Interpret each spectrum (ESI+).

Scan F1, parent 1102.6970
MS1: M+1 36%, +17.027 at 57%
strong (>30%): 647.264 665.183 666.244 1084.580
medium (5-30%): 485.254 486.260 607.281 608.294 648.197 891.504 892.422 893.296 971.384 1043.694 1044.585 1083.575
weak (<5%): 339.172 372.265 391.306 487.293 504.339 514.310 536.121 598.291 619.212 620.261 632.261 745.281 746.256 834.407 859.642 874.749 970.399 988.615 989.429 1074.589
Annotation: Tentative composition C60H93N8O11+. The selected precursor is its M+1 isotope peak. RT = 8.2 min Collision energy 35.

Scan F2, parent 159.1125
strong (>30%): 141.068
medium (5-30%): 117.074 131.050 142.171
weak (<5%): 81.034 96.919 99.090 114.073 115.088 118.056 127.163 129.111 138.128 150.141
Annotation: Ion formula C7H15N2O2+; adduct and structure open. This scan alone may not settle the call. Much of the strong signal is not assigned to this ion. RT = 7.2 min Collision energy 35.

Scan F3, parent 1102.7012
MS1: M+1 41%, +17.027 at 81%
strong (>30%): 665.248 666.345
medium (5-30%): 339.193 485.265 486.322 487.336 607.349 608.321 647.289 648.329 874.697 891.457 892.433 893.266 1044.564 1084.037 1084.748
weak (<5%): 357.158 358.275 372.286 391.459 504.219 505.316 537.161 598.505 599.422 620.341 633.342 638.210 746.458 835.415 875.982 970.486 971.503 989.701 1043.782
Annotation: Tentatively Aureobasidin A, CCC(C)C1NC(=O)C2CCCN2C(=O)C(Cc2ccccc2)N(C)C(=O)C(Cc2ccccc2)NC(=O)C(C(C)C)N(C)C(=O)C(C(C)CC)OC(=O)C(C(C)(C)O)N(C)C(=O)C(CC(C)C)NC(=O)C(C(C)C)N(C)C1=O or a related isomer (C60H92N8O11, [M+H]+). The selected precursor is its M+1 isotope peak. RT = 8.3 min Collision energy 35.

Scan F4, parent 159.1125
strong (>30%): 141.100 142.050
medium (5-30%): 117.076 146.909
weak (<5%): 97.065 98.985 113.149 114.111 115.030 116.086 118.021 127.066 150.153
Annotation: Ion formula C7H15N2O2+; adduct and structure open. This scan alone may not settle the call. RT = 7.4 min Collision energy 35.

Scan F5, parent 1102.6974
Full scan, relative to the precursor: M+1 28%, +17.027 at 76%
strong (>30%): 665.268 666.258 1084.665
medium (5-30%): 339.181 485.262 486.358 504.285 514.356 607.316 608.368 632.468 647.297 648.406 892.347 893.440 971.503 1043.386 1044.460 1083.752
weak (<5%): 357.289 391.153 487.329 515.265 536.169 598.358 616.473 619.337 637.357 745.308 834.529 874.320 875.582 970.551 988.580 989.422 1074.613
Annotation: Tentatively Aureobasidin A, CCC(C)C1NC(=O)C2CCCN2C(=O)C(Cc2ccccc2)N(C)C(=O)C(Cc2ccccc2)NC(=O)C(C(C)C)N(C)C(=O)C(C(C)CC)OC(=O)C(C(C)(C)O)N(C)C(=O)C(CC(C)C)NC(=O)C(C(C)C)N(C)C1=O or a related isomer (C60H92N8O11, [M+H]+). The selected precursor is its M+1 isotope peak. RT = 8.3 min Collision energy 35.

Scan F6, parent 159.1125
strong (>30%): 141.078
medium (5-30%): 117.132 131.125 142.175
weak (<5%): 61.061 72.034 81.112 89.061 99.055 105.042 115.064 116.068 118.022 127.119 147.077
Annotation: Ion C7H15N2O2+, likely [M+H]+ of C7H14N2O2; structure open. This scan alone may not settle the call. RT = 7.2 min Collision energy 35.

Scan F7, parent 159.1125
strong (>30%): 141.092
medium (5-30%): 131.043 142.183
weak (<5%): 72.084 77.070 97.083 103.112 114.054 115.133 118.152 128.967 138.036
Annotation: Ion formula C7H15N2O2+; adduct and structure open. This scan alone may not settle the call. Much of the strong signal is not assigned to this ion. RT = 7.1 min Collision energy 35.

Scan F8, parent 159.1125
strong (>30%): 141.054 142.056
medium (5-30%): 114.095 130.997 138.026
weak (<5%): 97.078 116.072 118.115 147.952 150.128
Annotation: Ion formula C7H15N2O2+; adduct and structure open. This scan alone may not settle the call. Much of the strong signal is not assigned to this ion. RT = 7.4 min Collision energy 35.

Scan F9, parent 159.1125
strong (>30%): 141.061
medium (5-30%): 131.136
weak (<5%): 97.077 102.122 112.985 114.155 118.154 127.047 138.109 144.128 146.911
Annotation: Ion formula C7H15N2O2+; adduct and structure open. This scan alone may not settle the call. Much of the strong signal is not assigned to this ion. RT = 7.1 min Collision energy 35.

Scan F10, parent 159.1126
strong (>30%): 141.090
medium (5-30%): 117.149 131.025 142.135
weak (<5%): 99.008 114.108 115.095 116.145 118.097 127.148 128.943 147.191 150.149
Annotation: Ion formula C7H15N2O2+; adduct and structure open. This scan alone may not settle the call. Much of the strong signal is not assigned to this ion. RT = 7.2 min Collision energy 35.

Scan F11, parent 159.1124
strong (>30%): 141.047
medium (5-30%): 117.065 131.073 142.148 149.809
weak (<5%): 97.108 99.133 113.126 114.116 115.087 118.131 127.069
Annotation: Ion formula C7H15N2O2+; adduct and structure open. This scan alone may not settle the call. Much of the strong signal is not assigned to this ion. RT = 7.3 min Collision energy 35.

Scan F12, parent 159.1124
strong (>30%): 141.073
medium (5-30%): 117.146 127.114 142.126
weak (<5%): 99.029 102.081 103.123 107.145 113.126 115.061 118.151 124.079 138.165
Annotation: Ion formula C7H15N2O2+; adduct and structure open. This scan alone may not settle the call. Much of the strong signal is not assigned to this ion. RT = 7.0 min Collision energy 35.

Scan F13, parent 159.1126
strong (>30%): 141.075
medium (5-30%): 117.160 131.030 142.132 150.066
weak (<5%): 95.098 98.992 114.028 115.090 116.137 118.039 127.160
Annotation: Ion formula C7H15N2O2+; adduct and structure open. This scan alone may not settle the call. Much of the strong signal is not assigned to this ion. The spectrum may be mixed. RT = 7.4 min Collision energy 35.

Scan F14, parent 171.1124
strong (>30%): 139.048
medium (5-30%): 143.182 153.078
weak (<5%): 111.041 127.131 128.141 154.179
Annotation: Tentative composition C8H15N2O2+. Much of the strong signal is not assigned to this ion. RT = 6.9 min Collision energy 35.

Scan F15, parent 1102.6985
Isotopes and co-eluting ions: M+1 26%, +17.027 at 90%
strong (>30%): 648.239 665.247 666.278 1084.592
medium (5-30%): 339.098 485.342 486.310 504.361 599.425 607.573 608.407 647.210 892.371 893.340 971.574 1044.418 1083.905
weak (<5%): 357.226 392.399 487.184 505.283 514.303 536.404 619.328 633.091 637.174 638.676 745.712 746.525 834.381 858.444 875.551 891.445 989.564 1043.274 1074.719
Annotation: Tentatively Aureobasidin A, CCC(C)C1NC(=O)C2CCCN2C(=O)C(Cc2ccccc2)N(C)C(=O)C(Cc2ccccc2)NC(=O)C(C(C)C)N(C)C(=O)C(C(C)CC)OC(=O)C(C(C)(C)O)N(C)C(=O)C(CC(C)C)NC(=O)C(C(C)C)N(C)C1=O or a related isomer (C60H92N8O11, [M+H]+). The selected precursor is its M+1 isotope peak. RT = 8.3 min Collision energy 35.

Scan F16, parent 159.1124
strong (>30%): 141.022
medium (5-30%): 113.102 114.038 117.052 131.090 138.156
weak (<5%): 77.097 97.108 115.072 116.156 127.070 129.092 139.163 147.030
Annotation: Ion formula C7H15N2O2+; adduct and structure open. This scan alone may not settle the call. Much of the strong signal is not assigned to this ion. The spectrum may be mixed. RT = 7.4 min Collision energy 35.

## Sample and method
Source given for the study: Brassica oleracea var. capitata
Instrument: LTQ-FT (Thermo Fisher Scientific)
Sample metadata: cultivar: T-767; tissue: leaf; organism: Brassica oleracea var. capitata
Study: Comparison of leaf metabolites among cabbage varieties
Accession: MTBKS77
